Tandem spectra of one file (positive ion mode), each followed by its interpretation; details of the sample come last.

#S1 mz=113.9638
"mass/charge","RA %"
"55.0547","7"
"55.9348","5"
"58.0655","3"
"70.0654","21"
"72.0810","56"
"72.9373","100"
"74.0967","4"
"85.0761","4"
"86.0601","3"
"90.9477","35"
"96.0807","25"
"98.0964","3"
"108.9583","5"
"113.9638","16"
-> No formula scored well. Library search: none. Observed at 0.1 min.

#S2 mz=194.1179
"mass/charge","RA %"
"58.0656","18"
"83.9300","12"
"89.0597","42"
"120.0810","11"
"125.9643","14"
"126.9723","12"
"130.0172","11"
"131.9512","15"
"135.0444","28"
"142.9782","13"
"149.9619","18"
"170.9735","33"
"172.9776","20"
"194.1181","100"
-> The ion is C11H16NO2+. This scan alone may not settle the call. Observed at 0.4 min.

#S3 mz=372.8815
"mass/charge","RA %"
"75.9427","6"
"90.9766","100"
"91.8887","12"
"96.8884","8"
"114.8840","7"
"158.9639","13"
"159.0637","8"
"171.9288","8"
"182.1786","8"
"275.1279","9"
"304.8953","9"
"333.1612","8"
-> Likely inorganic or metal-containing ion. Confidence 0.80. Observed at 0.2 min.

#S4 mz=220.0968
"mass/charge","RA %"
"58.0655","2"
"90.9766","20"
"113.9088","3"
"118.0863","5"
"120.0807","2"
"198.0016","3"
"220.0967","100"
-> The ion is C12H14NO3+. Another ion of the same compound would help confirm this. Observed at 0.4 min.

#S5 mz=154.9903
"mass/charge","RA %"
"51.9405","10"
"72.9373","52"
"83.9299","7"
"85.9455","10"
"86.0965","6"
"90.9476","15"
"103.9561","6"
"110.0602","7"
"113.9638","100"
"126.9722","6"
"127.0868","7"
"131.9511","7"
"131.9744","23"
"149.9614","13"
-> Likely inorganic or metal-containing ion. Confidence 0.80. Observed at 0.2 min.

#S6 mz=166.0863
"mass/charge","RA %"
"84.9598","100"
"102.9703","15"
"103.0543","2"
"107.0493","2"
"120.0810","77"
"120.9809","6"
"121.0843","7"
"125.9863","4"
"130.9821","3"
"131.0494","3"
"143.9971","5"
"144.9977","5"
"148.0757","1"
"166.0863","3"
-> Likely formula C9H11NO2 ([M+H]+, ion C9H12NO2+). Some main peaks are unassigned, so the spectrum may be mixed. Observed at 0.3 min.

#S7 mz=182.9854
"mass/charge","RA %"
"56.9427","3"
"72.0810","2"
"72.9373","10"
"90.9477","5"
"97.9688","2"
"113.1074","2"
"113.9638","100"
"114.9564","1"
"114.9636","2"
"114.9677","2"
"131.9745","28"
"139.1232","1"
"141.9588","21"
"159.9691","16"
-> Likely inorganic or metal-containing ion. Confidence 0.80. Observed at 0.1 min.

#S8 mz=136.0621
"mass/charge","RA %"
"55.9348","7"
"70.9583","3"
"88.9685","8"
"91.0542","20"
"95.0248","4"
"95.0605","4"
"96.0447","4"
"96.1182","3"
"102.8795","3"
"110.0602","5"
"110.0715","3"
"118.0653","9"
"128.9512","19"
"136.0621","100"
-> Ion formula probably C5H6N5+. Observed at 0.3 min.

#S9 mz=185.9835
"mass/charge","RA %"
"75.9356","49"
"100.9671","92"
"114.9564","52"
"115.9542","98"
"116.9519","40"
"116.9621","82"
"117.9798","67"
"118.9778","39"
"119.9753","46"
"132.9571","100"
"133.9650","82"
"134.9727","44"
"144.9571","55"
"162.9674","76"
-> Likely inorganic or metal-containing ion. Confidence 0.80. Observed at 0.2 min.

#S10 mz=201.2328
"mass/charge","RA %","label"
"86.0965","22","C5H12N+"
"115.9795","6",""
"116.9748","6",""
"128.1435","100","C8H18N+ (loss of C4H11N)"
"129.1469","9",""
"131.9746","24",""
"132.9697","15",""
"146.9618","5",""
"149.9848","6",""
"150.9800","5",""
"155.9748","8",""
"159.9692","10",""
"160.9648","4",""
"177.9565","4",""
-> Likely formula C12H28N2 ([M+H]+, ion C12H29N2+). Likely class: Organonitrogen compounds. Confidence 0.82. Observed at 0.1 min.
Possible structures for C12H28N2 [M+H]+ (probability): N,N,N',N'-tetraethylbutane-1,4-diamine, CCN(CC)CCCCN(CC)CC, p=0.10 | none of these, p=0.90

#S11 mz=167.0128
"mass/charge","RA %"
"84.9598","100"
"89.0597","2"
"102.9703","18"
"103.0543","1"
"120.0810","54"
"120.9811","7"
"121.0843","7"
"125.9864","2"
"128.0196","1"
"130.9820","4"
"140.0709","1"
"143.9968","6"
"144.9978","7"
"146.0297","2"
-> Reads as calcium adduct ion (CaC5H7N2O2+). Confidence 0.86. Observed at 0.3 min.

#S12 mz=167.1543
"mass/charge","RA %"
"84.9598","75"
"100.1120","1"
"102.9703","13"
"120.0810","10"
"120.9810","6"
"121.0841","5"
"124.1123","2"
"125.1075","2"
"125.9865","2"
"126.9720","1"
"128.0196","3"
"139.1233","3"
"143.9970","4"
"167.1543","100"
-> Ion formula probably C10H19N2+. Possibly formed in the source. Observed at 0.1 min.

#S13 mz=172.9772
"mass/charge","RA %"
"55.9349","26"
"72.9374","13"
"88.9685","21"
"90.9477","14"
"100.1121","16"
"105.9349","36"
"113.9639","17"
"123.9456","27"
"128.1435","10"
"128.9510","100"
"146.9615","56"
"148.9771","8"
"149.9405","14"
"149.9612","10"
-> Likely inorganic or metal-containing ion. Confidence 0.80. Observed at 0.3 min.

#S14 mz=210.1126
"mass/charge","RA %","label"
"70.0654","8","C4H8N+"
"71.0603","3",""
"80.9481","5",""
"86.0966","11","C5H12N+"
"87.0444","4","C4H7O2+"
"151.0393","5","C8H7O3+ (loss of C3H9N)"
"164.1070","100","C10H14NO+ (loss of CH2O2)"
"165.1108","16",""
"166.0639","3",""
"168.0771","4",""
"192.1022","9","C11H14NO2+ (loss of H2O)"
"193.9305","5",""
"197.1410","4",""
"210.1126","98","C11H16NO3+ (precursor)"
-> Likely formula C11H15NO3 ([M+H]+, ion C11H16NO3+). Confidence 0.87. Observed at 0.3 min.

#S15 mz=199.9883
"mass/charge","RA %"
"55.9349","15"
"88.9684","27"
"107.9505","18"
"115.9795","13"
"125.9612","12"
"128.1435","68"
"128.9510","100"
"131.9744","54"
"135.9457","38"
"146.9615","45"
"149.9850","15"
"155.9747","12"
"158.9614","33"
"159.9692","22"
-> Likely inorganic or metal-containing ion. Confidence 0.80. Observed at 0.1 min.

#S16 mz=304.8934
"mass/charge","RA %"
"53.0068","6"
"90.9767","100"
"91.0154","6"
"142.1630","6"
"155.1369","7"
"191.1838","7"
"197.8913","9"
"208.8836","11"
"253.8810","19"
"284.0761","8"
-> Likely inorganic or metal-containing ion. Confidence 0.80. Observed at 0.1 min.

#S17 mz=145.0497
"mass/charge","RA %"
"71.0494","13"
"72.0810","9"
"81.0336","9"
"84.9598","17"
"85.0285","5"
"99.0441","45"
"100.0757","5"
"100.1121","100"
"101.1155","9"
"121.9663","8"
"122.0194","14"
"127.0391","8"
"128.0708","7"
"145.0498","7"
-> The ion is C6H9O4+. Some main peaks are unassigned, so the spectrum may be mixed. Observed at 0.1 min.

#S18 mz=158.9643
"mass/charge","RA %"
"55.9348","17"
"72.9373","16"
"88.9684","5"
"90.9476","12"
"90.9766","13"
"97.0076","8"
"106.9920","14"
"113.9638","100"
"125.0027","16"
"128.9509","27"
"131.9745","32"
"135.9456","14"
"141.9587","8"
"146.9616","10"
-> Likely inorganic or metal-containing ion. Confidence 0.80. Observed at 0.2 min.

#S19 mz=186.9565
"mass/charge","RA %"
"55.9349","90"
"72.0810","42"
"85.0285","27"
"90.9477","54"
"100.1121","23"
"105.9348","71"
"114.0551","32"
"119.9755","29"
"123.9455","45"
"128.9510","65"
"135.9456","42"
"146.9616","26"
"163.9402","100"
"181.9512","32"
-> Likely inorganic or metal-containing ion. Confidence 0.80. Observed at 0.1 min.

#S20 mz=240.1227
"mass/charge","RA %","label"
"58.9889","2",""
"59.0496","22","C3H7O+"
"70.0650","2",""
"87.9934","3",""
"89.0597","4",""
"91.0721","2",""
"101.0598","100","C5H9O2+"
"102.0631","7",""
"177.7922","2",""
"233.0745","3",""
"234.9610","4",""
"240.1229","67","C12H18NO4+ (precursor)"
-> Ion formula probably C12H18NO4+. Confidence 0.61. Observed at 0.4 min.

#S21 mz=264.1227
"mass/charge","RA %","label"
"64.9346","5",""
"92.9928","6",""
"102.9528","6",""
"103.0044","6",""
"143.9269","6",""
"184.9494","7",""
"192.1021","34","C11H14NO2+ (loss of C3H4O2)"
"232.8586","8",""
"264.1230","100","C14H18NO4+ (precursor)"
-> Ion formula probably C14H18NO4+. Confidence 0.52. Observed at 0.3 min.

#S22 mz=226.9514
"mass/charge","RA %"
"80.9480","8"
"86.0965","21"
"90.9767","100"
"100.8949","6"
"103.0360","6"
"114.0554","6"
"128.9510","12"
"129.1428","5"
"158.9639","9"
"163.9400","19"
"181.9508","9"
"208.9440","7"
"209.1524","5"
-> Likely inorganic or metal-containing ion. Confidence 0.80. Observed at 0.2 min.

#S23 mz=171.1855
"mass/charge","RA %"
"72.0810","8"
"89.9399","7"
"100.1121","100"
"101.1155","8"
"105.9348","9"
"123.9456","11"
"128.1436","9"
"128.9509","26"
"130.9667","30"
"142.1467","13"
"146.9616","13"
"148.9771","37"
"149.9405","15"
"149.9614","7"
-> Likely formula C10H22N2 ([M+H]+, ion C10H23N2+). Some main peaks are unassigned, so the spectrum may be mixed. Observed at 0.4 min.

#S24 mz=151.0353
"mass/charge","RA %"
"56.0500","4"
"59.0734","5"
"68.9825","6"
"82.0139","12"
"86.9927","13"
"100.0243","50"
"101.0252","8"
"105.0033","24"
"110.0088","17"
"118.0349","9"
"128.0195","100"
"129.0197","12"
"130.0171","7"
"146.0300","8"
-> Reads as magnesium adduct ion (MgC5H7N2O2+). Confidence 0.79. Observed at 0.3 min.

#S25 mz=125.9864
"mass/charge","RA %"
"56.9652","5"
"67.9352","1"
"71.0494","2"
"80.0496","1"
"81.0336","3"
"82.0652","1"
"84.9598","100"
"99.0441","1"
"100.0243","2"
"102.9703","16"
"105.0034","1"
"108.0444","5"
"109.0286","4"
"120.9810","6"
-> Reads as calcium adduct ion (CaC3H4NO2+). Confidence 0.65. Observed at 0.1 min.

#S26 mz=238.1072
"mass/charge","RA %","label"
"51.0333","3",""
"58.0658","3","C3H8N+"
"88.0944","3",""
"89.0596","6","C4H9O2+"
"90.9767","7",""
"96.1000","3",""
"139.1646","3",""
"151.9496","3",""
"164.1071","5","C10H14NO+ (loss of C2H2O3)"
"176.1070","5","C11H14NO+ (loss of CH2O3)"
"220.0968","31","C12H14NO3+ (loss of H2O)"
"221.1008","7",""
"223.2114","3",""
"238.1072","100","C12H16NO4+ (precursor)"
-> Likely formula C12H15NO4 ([M+H]+, ion C12H16NO4+). Confidence 0.87. Observed at 0.3 min.

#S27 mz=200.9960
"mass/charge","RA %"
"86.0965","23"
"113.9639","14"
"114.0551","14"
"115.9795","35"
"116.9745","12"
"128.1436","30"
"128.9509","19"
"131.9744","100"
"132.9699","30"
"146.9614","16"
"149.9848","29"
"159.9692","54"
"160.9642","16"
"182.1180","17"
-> Likely inorganic or metal-containing ion. Confidence 0.80. Observed at 0.3 min.

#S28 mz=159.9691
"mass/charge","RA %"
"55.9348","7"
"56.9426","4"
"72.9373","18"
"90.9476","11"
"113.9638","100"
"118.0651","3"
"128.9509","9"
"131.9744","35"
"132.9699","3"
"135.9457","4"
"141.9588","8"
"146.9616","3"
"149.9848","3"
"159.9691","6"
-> Likely inorganic or metal-containing ion. Confidence 0.80. Observed at 0.4 min.

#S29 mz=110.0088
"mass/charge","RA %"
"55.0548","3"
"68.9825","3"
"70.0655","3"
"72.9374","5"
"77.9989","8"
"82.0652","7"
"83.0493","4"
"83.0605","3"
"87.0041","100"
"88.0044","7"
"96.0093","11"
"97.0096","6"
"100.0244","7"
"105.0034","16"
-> Reads as magnesium adduct ion (MgC3H4NO2+). Confidence 0.94. Observed at 0.5 min.

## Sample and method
Mass spectrometer: Q Exactive
Preparation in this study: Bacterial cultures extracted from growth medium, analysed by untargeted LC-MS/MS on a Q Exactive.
Run type: pooled QC
Data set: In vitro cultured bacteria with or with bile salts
